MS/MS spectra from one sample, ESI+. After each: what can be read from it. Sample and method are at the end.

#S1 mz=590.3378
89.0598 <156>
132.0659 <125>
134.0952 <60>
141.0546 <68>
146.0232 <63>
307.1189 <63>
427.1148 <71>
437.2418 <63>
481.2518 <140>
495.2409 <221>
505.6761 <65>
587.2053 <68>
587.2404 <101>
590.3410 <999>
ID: Low-mass fragments fit 141.0546 C7H9O3+, 132.0659 C5H10NO3+, 89.0598 C4H9O2+. Possible markers: 89.0598 (polyethylene glycol unit). RT = 2.5 min

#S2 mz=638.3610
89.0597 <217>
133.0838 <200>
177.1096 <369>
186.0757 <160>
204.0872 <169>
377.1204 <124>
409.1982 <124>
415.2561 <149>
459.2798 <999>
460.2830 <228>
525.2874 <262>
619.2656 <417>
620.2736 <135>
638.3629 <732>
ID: Low-mass fragments fit 89.0597 C4H9O2+. Possible markers: 89.0597 (polyethylene glycol unit). RT = 2.6 min

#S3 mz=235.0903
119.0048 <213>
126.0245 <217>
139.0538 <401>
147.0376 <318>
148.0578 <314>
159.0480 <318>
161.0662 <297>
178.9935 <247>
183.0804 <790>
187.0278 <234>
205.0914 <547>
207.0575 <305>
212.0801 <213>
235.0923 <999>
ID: Neutral losses: C2H4 to 207.0575. RT = 2.6 min

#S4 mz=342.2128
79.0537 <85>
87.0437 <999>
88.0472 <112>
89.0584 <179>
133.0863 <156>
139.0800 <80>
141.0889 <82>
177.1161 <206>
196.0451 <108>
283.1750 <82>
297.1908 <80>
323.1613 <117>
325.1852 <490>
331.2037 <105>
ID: Tentative composition C14H32NO8+. Confidence 0.58. RT = 2.7 min.
Fragment ions: 79.0537 C6H7+ | 87.0437 C4H7O2+ | 283.1750 C12H27O7+ (loss of C2H5NO) | 297.1908 C13H29O7+ (loss of CH3NO) | 325.1852 C14H29O8+ (loss of NH3)
Candidates for C14H28O8 [M+NH4]+, with the chance of each: formylmethyl hexaethylene glycol, O=CCOCCOCCOCCOCCOCCOCCO (0.38) | none of these (0.62)

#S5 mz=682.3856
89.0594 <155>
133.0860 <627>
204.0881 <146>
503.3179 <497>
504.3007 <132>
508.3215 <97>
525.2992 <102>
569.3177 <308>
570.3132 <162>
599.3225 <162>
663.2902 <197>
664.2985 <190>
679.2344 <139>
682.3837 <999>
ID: Ion formula C28H60NO17+; adduct and structure open. Likely class: Organooxygen compounds. This scan alone may not settle the call. Confidence 0.91. RT = 2.7 min.
Fragment ions: 89.0594 C4H9O2+ | 503.3179 C26H47O9+ | 504.3007 C21H46NO12+ | 569.3177 C26H49O13+ | 570.3132 C25H48NO13+ | 599.3225 C27H51O14+ (loss of CH9NO3) | 682.3837 precursor

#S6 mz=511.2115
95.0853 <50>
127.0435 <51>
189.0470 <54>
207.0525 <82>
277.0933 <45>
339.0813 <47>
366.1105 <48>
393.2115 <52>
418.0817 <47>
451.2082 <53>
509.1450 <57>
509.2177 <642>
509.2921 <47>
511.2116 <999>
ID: Low-mass fragments fit 95.0853 C7H11+. RT = 2.7 min

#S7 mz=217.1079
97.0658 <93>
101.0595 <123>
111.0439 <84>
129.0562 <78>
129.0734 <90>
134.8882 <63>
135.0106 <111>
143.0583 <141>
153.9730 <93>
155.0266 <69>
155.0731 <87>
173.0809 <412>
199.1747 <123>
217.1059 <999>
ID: Ion formula C10H17O5+; adduct and structure open. This scan alone may not settle the call. RT = 2.7 min

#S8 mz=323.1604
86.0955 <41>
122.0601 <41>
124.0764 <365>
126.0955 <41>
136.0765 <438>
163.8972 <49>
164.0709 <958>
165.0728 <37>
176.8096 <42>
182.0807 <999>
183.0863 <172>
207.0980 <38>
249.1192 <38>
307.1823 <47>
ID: Tentative composition C16H23N2O5+. Confidence 0.51. RT = 2.8 min.
Fragment ions: 86.0955 C5H12N+ | 122.0601 C7H8NO+ | 124.0764 C7H10NO+ | 164.0709 C9H10NO2+ | 182.0807 C9H12NO3+

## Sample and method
Source: Homo sapiens
Instrument: maXis impact HD
Sample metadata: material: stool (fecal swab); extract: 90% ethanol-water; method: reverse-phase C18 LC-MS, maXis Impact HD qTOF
Project: American Gut Phase 1 - Metabolomics
